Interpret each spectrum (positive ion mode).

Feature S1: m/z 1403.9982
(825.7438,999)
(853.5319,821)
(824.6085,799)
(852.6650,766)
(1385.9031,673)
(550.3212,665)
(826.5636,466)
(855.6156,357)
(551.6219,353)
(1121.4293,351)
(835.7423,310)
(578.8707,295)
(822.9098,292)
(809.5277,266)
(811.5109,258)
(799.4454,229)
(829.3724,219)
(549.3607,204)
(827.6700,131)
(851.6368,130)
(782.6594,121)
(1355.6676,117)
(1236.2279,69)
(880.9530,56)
Best ion formula, uncertain: C77H145O17P2+. This ion alone may not settle the call. Much of the strong signal is not assigned to this ion. RT 1534 s.

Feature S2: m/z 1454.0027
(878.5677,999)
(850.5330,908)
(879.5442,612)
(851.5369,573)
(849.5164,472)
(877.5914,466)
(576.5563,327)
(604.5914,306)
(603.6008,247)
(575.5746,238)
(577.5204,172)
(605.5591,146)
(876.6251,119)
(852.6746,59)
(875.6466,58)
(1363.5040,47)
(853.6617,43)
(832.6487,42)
Best ion formula, uncertain: C79H146NaO17P2+. The selected precursor is its M+2 isotope peak. RT 1534 s.

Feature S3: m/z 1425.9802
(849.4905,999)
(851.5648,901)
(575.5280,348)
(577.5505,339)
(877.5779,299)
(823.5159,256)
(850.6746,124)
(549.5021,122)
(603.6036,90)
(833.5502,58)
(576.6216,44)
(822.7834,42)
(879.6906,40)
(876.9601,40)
Best ion formula, uncertain: C77H144NaO17P2+. A better scan would help confirm this. Much of the strong signal is not assigned to this ion. RT 1534 s.

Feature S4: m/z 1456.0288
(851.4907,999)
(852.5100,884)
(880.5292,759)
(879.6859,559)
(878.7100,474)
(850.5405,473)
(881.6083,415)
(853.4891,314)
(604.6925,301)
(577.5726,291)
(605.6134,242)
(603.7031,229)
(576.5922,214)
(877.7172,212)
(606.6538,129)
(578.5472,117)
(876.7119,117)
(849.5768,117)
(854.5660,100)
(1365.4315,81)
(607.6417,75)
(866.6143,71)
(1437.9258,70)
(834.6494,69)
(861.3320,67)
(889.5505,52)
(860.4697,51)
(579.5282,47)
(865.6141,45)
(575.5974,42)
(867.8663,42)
Best ion formula, uncertain: C81H149O17P2+. This ion alone may not settle the call. Much of the strong signal is not assigned to this ion. RT 1537 s.

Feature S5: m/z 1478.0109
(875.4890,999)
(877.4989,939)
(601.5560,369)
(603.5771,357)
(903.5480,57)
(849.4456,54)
Best ion formula, uncertain: C81H148NaO17P2+. A better scan would help confirm this. Much of the strong signal is not assigned to this ion. RT 1538 s.

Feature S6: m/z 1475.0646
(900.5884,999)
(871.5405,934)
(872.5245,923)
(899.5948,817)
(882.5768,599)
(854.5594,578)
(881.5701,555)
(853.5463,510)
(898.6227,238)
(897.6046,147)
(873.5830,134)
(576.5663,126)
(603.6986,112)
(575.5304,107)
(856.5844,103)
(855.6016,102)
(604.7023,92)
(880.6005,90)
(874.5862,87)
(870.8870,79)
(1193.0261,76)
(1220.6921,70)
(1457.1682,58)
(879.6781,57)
Best ion formula, uncertain: C81H152NO17P2+. The selected precursor is its M+2 isotope peak. RT 1538 s.

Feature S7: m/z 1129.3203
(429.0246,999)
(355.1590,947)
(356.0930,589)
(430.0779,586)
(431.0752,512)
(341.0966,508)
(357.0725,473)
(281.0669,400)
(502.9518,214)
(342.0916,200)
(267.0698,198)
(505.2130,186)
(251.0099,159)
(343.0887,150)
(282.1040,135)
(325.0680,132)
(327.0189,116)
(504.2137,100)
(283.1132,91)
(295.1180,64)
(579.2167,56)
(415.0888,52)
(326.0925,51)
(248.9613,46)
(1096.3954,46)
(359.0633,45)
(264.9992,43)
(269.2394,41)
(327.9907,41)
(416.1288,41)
Reads as siloxane background ion. A better scan would help confirm this. Estimated probability 0.93. RT 1539 s.

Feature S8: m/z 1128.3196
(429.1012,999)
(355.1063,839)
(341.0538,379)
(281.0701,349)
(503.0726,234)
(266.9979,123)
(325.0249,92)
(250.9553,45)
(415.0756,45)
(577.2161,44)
Reads as siloxane background ion. A better scan would help confirm this. Estimated probability 0.93. RT 1540 s.

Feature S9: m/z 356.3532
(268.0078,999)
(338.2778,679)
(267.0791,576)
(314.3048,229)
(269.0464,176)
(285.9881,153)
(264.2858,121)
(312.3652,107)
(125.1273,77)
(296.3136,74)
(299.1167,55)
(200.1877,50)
Ion formula C22H46NO2+; adduct and structure open. Much of the strong signal is not assigned to this ion. RT 1543 s.

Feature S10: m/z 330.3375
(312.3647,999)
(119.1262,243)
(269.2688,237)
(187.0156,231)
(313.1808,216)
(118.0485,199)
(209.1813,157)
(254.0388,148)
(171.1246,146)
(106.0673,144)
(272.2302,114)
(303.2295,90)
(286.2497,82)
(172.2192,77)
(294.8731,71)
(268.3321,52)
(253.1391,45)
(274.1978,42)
Best ion formula, uncertain: C20H44NO2+. Much of the strong signal is not assigned to this ion. RT 1546 s.

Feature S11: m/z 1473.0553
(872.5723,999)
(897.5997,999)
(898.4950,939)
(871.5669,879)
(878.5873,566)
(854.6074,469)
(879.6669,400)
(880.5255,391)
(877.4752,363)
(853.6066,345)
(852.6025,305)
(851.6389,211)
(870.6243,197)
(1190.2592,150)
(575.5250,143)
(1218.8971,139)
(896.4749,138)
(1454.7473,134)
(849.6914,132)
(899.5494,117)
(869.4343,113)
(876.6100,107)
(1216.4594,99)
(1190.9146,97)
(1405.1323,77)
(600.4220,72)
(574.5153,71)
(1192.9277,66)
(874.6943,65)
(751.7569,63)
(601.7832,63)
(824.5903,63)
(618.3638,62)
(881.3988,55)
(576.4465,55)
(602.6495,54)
Best ion formula, uncertain: C81H152NO17P2+. Much of the strong signal is not assigned to this ion. RT 1550 s.

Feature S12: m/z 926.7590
(662.5502,999) C37H77NO6P+
(504.5298,550)
(644.5922,349)
(908.9996,289)
(866.9729,261)
(867.8352,233)
(690.5336,147)
(743.8852,113)
(522.4116,99)
(674.5334,91)
(663.3054,74)
(894.9987,73)
(422.2226,73)
(868.9492,68)
(476.2994,60)
(523.2283,59)
(399.4440,58)
(785.7589,57)
(400.4417,57)
(893.9169,56)
(575.6491,55) C41H83+
(603.5212,51)
(814.0866,51)
(895.7267,46)
(671.7054,43)
(490.3452,40) C29H49NO3P+
(588.2538,40)
Tentatively the lipid PC 46:2 (C54H104NO8P, [M+H]+). This ion alone may not settle the call. Estimated probability 0.80. RT 1552 s.

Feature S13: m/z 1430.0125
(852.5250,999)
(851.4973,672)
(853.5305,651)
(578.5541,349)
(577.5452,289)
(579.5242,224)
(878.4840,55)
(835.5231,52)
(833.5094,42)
Best ion formula, uncertain: C79H147O17P2+. This ion alone may not settle the call. Much of the strong signal is not assigned to this ion. RT 1553 s.

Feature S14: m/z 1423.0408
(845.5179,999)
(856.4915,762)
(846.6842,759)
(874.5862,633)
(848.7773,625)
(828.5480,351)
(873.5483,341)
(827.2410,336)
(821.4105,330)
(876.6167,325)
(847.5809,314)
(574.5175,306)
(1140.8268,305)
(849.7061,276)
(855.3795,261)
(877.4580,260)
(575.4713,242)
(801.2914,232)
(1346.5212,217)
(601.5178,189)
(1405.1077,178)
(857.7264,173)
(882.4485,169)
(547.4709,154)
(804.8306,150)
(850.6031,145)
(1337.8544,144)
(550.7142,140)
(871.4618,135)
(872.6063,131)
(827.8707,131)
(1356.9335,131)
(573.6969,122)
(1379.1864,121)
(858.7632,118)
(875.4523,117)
Best ion formula, uncertain: C77H150NO17P2+. Much of the strong signal is not assigned to this ion. RT 1555 s.

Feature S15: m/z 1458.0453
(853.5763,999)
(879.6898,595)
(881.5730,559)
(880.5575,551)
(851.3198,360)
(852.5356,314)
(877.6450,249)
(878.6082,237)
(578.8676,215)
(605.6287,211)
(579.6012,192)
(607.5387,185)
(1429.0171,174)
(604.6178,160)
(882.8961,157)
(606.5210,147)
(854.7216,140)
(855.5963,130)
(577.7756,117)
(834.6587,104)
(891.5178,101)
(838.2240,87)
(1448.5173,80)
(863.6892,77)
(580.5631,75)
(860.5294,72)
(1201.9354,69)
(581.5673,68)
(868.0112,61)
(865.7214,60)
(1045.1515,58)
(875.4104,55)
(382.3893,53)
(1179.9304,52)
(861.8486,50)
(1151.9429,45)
Best ion formula, uncertain: C81H151O17P2+. This ion alone may not settle the call. Much of the strong signal is not assigned to this ion. RT 1557 s.

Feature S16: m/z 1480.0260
(274.9702,999) C3H10NaO9P2+
(603.5367,926)
(265.2537,114) C18H33O+
(256.9595,101) C3H8NaO8P2+
(877.5029,67)
(95.0858,57) C7H11+
Likely formula C81H150O17P2 ([M+Na]+, ion C81H150NaO17P2+). Likely class: Glycerophospholipids. Estimated probability 0.74. RT 1557 s.

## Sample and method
Organism or sample type: Homo sapiens
Acquired on: LTQ Orbitrap Velos
Preparation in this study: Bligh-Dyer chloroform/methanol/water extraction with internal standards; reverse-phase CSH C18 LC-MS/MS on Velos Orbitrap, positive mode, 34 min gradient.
Treatment: viral protein orf9b plasmid
Strain: HEK293T
Material: cells
Time: 48 h
Title: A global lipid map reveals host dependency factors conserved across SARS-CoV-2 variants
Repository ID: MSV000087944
